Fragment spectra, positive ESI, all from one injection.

Scan(spectrum_id="F1", z="1+", parent_mz=267.1721, msms={249.186: 0.039, 221.118: 0.085, 211.133: 0.170, 193.123: 0.092, 183.102: 0.049, 163.149: 0.038, 159.042: 0.259, 155.047: (0.076, "C4H12O4P+"), 137.096: 0.038, 98.985: (1.000, "H4O4P+"), 97.009: 0.034, 97.006: 0.033, 82.946: 0.033, 80.949: 0.110, 66.005: 0.153, 66.003: 0.060, 57.071: (0.116, "C4H9+ (piece *CCCC)")})
Result: [M+H]+ of C12H27O4P, probably Tributyl phosphate, CCCCOP(=O)(OCCCC)OCCCC. Likely class: Organic phosphoric acids and derivatives. A better scan would help confirm this. The spectrum may be mixed. Eluted at 2.1 min. Energy setting: 27.5.
Ranked candidates for C12H27O4P [M+H]+: Tributyl phosphate, CCCCOP(=O)(OCCCC)OCCCC, p=0.86 | none of these, p=0.14

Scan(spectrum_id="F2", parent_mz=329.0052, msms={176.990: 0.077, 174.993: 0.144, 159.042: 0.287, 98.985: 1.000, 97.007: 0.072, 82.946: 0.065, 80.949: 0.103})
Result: Best ion formula, uncertain: C9H19Cl3O4P+. The selected precursor is its M+2 isotope peak. Eluted at 2.1 min. Energy setting: 27.5.

Scan(spectrum_id="F3", parent_mz=468.3902, msms={460.843: 0.045, 354.905: 0.042, 307.349: 0.047, 302.328: 0.044, 284.851: 0.055, 283.176: (0.330, "C12H27O7+"), 261.730: 0.045, 239.149: (0.108, "C10H23O6+"), 216.924: 0.060, 195.124: (0.047, "C8H19O5+"), 177.113: 0.211, 169.123: 0.040, 164.921: 0.154, 149.117: (0.090, "C7H17O3+"), 137.887: 0.044, 133.086: 0.892, 107.071: (0.056, "C4H11O3+"), 97.009: 0.099, 97.006: 0.078, 90.977: 0.046, 89.060: 1.000, 80.949: 0.170, 71.086: (0.061, "C5H11+"), 65.937: 0.511, 64.902: 0.039, 57.071: (0.062, "C4H9+")})
Result: Ion C24H54NO7+, likely [M+NH4]+ of C24H50O7; structure open. Likely class: Organooxygen compounds. Eluted at 2.1 min. Energy setting: 27.5.
Ranked candidates for C24H50O7 [M+NH4]+: Hexaethylene glycol monododecyl ether, CCCCCCCCCCCCOCCOCCOCCOCCOCCOCCO, p=0.14 | CCCCCCCCCCC(C)OCCOCCOCCOCCOCCOCCO (in silico), p=0.10 | CC(C)CC(C)CC(CC(C)C)OCCOCCOCCOCCOCCOCCO, p=0.05 | none of these, p=0.71

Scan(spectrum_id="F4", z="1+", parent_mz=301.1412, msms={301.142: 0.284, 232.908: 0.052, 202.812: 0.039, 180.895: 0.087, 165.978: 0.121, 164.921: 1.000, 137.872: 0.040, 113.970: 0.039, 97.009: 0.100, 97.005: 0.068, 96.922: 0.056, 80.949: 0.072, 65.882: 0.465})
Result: The ion is C16H22NaO4+. Another ion of the same compound would help confirm this. The spectrum may be mixed. Eluted at 2.0 min. Energy setting: 27.5.

Scan(spectrum_id="F5", z="1+", parent_mz=570.4220, msms={490.413: (0.108, "C27H56NO6+ loss of CH4O4"), 464.708: 0.101, 278.170: 0.089, 238.931: 0.090, 227.200: 0.103, 177.112: (0.291, "C8H17O4+"), 172.907: 0.086, 149.118: (0.137, "C7H17O3+"), 133.086: (0.907, "C6H13O3+"), 109.841: 0.086, 107.071: (0.102, "C4H11O3+"), 103.040: (0.307, "C4H7O3+"), 97.007: 0.231, 89.060: (1.000, "C4H9O2+"), 87.045: (0.112, "C4H7O2+"), 80.949: 0.128, 73.938: 0.090, 55.023: 0.097})
Result: Ion C28H60NO10+, likely [M+NH4]+ of C28H56O10; structure open. Eluted at 2.1 min. Energy setting: 27.5.
Ranked candidates for C28H56O10 [M+NH4]+: CCCCCCCCCCCC(=O)OCCOCCOCCOCCOCCOCCOCCOCCO, p=0.06 | CCCCCCCCCCCCOC(=O)COCCOCCOCCOCCOCCOCCOCCO (in silico), p=0.05 | none of these, p=0.89

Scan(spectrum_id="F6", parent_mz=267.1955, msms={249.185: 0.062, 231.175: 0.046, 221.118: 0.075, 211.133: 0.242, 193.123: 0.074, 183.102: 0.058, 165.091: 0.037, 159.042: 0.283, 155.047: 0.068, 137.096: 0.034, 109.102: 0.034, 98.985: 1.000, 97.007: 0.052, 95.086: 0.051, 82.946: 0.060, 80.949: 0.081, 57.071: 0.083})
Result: Best ion formula, uncertain: C16H27O3+. A better scan would help confirm this. Much of the strong signal is not assigned to this ion. The spectrum may be mixed. Eluted at 2.1 min. Energy setting: 27.5.

Scan(spectrum_id="F7", z="1+", parent_mz=313.1436, msms={215.084: 0.054, 209.081: (0.077, "C11H13O4+"), 191.071: (0.045, "C11H11O3+"), 159.021: 0.080, 149.024: (0.339, "C8H5O3+"), 97.008: 0.036, 91.055: (1.000, "C7H7+"), 80.949: 0.043, 59.050: 0.036})
Result: Likely Benzyl butyl phthalate, CCCCOC(=O)c1ccccc1C(=O)OCc1ccccc1 or a close isomer (C19H20O4, [M+H]+). Likely class: Benzene and substituted derivatives. Eluted at 2.0 min. Energy setting: 27.5.
Ranked candidates for C19H20O4 [M+H]+: Benzyl butyl phthalate, CCCCOC(=O)c1ccccc1C(=O)OCc1ccccc1, p=0.83 | none of these, p=0.17

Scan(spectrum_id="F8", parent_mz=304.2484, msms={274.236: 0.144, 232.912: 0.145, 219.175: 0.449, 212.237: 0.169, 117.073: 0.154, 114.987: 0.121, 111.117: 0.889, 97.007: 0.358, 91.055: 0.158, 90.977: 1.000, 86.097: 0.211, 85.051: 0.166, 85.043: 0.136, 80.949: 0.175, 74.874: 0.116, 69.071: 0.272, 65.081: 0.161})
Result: The ion is C16H34NO4+. A better scan would help confirm this. Eluted at 2.0 min. Energy setting: 27.5.

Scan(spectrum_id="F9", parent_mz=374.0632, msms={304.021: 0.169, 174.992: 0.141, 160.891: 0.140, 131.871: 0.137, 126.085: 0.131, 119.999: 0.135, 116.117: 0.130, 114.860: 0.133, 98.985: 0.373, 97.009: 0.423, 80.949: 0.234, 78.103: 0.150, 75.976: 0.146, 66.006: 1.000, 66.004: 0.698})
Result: Likely inorganic or metal-containing ion. A better scan would help confirm this. Eluted at 2.1 min. Energy setting: 27.5.

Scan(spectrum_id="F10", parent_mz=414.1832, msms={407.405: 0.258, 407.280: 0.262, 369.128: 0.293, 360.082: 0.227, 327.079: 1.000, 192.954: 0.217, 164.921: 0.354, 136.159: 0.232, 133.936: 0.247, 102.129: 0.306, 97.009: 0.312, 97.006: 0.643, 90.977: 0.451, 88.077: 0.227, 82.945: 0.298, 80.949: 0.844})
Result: Fragments with one fitting formula: 102.129 C6H16N+, 88.077 C4H10NO+. Formula: undetermined. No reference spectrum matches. Eluted at 2.1 min. Energy setting: 27.5.

Scan(spectrum_id="F11", z="1+", parent_mz=590.4269, msms={448.782: 0.100, 381.805: 0.090, 350.948: 0.090, 291.232: (0.412, "C19H31O2+"), 247.206: (0.386, "C17H27O+"), 219.162: 0.095, 165.091: (0.191, "C10H13O2+"), 149.118: (0.126, "C7H17O3+"), 147.080: (0.102, "C10H11O+"), 140.144: 0.087, 133.086: 1.000, 131.070: (0.138, "C6H11O3+"), 121.065: (0.186, "C8H9O+"), 97.007: 0.510, 89.060: 0.825, 87.045: (0.130, "C4H7O2+"), 85.102: (0.270, "C6H13+"), 80.948: 0.130, 71.940: 0.090, 71.086: (0.498, "C5H11+"), 59.919: 0.071, 57.071: (0.228, "C4H9+")})
Result: Tentatively CCCCCCCCCc1ccc(OCCOCCOCCOCCOCCOCCOCCOCCO)cc1 (C31H56O9, [M+NH4]+). Likely class: Phenol ethers. Eluted at 2.1 min. Energy setting: 27.5.
Ranked candidates for C31H56O9 [M+NH4]+: CCCCCCCCCc1ccc(OCCOCCOCCOCCOCCOCCOCCOCCO)cc1, p=0.63 | CCCCCCCCCc1ccccc1OCCOCCOCCOCCOCCOCCOCCOCCO, p=0.04 | CCCCCCC(C)(C)c1ccc(OCCOCCOCCOCCOCCOCCOCCOCCO)cc1, p=0.03 | none of these, p=0.30

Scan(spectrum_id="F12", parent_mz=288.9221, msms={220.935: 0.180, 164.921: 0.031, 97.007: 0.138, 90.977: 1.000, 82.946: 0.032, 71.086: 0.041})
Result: Likely inorganic or metal-containing ion. A better scan would help confirm this. Eluted at 2.1 min. Energy setting: 27.5.

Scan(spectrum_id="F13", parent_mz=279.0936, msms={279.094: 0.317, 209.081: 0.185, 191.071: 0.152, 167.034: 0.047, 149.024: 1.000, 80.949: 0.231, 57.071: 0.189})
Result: Best ion formula, uncertain: C18H16OP+. The call may need more than this one scan. Much of the strong signal is not assigned to this ion. The spectrum may be mixed. Eluted at 2.1 min. Energy setting: 27.5.

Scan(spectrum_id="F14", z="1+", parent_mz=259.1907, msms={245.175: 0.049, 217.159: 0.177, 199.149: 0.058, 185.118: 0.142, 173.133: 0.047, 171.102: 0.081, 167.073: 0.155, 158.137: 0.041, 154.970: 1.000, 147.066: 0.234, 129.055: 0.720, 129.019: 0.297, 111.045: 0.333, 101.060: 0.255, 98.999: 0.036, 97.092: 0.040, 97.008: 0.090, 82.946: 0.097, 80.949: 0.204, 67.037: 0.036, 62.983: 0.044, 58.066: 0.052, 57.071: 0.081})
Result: Ion C14H27O4+, likely [M+H]+ of C14H26O4; structure open. The spectrum may be mixed. Eluted at 2.0 min. Energy setting: 27.5.

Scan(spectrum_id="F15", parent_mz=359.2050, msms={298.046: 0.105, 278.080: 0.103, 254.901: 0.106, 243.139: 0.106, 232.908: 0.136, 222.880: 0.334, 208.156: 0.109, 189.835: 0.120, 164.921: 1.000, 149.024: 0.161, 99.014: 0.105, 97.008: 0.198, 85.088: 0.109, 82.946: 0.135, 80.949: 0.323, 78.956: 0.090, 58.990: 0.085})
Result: The ion is C21H28NO4+. The selected precursor is its M+1 isotope peak. Eluted at 2.0 min. Energy setting: 27.5.

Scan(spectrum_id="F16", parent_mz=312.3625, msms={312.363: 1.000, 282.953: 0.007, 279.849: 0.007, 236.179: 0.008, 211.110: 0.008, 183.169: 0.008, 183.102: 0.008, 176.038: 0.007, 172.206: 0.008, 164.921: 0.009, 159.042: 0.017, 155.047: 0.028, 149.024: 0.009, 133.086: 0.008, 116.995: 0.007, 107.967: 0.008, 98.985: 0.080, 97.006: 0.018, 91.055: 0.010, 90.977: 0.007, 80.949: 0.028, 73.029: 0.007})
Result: Fragments with one fitting formula: 172.206 C11H26N+, 91.055 C7H7+, 73.029 C3H5O2+. Formula: undetermined. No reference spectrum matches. Eluted at 2.0 min. Energy setting: 27.5.

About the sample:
Source: Homo sapiens
Mass spectrometer: Thermo Q Exactive Orbitrap
Preparation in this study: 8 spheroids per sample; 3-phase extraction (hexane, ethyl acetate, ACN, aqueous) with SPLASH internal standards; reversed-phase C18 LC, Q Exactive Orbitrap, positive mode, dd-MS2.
Sample metadata: method: hexane phase; reversed phase C18; positive mode; extract: hexane phase; material: Adipocyte spheroids; time: day 12; treatment: adipogenic differentiation cocktail; strain: TERT-hWA
Dataset: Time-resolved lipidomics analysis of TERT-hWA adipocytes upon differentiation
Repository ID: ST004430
